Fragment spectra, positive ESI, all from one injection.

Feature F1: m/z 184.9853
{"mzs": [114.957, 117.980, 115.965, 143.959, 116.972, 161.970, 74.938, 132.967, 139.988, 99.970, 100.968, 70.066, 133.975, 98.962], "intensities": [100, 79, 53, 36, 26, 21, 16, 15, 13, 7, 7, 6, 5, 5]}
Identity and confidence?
Reads as inorganic or metal-containing ion. Estimated probability 0.80. It comes off at 0.6 min.

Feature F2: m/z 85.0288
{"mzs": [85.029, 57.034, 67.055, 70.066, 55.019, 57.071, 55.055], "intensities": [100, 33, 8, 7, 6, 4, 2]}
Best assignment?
Losses from the precursor: CO to 57.034, CH2O to 55.019. Small ions: 57.034 C3H5O+, 55.019 C3H3O+. It comes off at 0.4 min.

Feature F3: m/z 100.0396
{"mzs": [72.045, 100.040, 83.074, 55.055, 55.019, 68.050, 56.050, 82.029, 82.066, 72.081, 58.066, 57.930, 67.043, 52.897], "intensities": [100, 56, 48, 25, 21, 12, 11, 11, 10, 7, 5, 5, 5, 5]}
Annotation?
[M+H]+ of C4H5NO2; best candidate, uncertain: Succinimide, O=C1CCC(=O)N1. Estimated probability 0.53. It comes off at 0.5 min.
Ranked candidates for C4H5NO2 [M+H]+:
- Succinimide, O=C1CCC(=O)N1: 0.53
- 5-iminooxolan-2-one, N=C1CCC(=O)O1: 0.12
- none of these: 0.35
Assigned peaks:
- 100.040 C4H6NO2+ (precursor)
- 82.029 C4H4NO+
- 72.045 C3H6NO+
- 56.050 C3H6N+
- 55.019 C3H3O+

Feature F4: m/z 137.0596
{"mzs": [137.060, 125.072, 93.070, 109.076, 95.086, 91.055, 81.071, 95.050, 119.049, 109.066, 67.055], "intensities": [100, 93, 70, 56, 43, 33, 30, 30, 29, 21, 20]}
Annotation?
C8H9O2+; most likely C8H8O2 as [M+H]+. No structure assigned. Estimated probability 0.81. It comes off at 0.5 min.
Ranked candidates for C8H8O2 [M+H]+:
- Phenylacetic acid, O=C(O)Cc1ccccc1: 0.14
- 4-Methylbenzoic acid, Cc1ccc(C(=O)O)cc1: 0.05
- 8-oxatetracyclo[4.3.0.02,4.02,9]nonan-7-one, O=C1OC2C3C1CC1CC123: 0.04
- o-Toluic acid, Cc1ccccc1C(=O)O: 0.03
- none of these: 0.74
Assigned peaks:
- 137.060 C8H9O2+ (precursor)
- 119.049 C8H7O+
- 109.066 C7H9O+
- 95.050 C6H7O+
- 93.070 C7H9+
- 91.055 C7H7+
- 81.071 C6H9+
- 67.055 C5H7+

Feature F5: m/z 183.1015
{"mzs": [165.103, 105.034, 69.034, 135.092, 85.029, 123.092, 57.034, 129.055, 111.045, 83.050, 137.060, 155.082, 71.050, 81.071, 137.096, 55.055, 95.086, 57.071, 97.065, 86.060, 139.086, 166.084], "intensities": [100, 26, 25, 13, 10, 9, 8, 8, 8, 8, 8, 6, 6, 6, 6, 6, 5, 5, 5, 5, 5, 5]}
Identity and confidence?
Composition C10H15O3+; not identified further. It comes off at 0.5 min.

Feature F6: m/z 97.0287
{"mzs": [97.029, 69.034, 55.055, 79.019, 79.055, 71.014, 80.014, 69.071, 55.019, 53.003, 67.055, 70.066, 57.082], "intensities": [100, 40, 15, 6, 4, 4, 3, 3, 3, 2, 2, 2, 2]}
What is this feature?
C5H5O2+; most likely C5H4O2 as [M+H]+. No structure assigned. Estimated probability 0.86. It comes off at 0.4 min.
Ranked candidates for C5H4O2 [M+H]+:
- 4-Pyrone, O=c1ccocc1: 0.14
- 4-Cyclopentene-1,3-dione, O=C1C=CC(=O)C1: 0.04
- 2-Pyrone, O=c1cccco1: 0.04
- C#CC(=O)C=CO (in silico): 0.03
- none of these: 0.75
Assigned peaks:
- 97.029 C5H5O2+ (precursor)
- 79.019 C5H3O+
- 71.014 C3H3O2+
- 69.034 C4H5O+
- 55.019 C3H3O+
- 53.003 C3HO+

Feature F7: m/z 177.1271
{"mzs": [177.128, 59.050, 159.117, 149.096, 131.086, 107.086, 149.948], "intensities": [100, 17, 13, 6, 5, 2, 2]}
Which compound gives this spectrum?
C12H17O+; most likely C12H16O as [M+H]+. No structure assigned. Estimated probability 0.83. It comes off at 0.4 min.
Assigned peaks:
- 177.128 C12H17O+ (precursor)
- 159.117 C12H15+
- 149.096 C10H13O+
- 131.086 C10H11+
- 107.086 C8H11+
- 59.050 C3H7O+

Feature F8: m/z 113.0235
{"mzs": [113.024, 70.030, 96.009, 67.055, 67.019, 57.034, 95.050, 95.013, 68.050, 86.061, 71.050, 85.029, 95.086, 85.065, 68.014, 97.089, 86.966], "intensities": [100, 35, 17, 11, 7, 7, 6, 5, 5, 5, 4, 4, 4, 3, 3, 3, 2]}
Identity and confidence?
Ion formula probably C5H5O3+. It comes off at 0.5 min.

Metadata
Source given for the study: cereal vinegar sediment (food)
Mass spectrometer: Q Exactive HF-X
Sample metadata: method: positive mode, HSS T3, Q Exactive HF-X; extract: 80% methanol; material: cereal vinegar sediment
Study: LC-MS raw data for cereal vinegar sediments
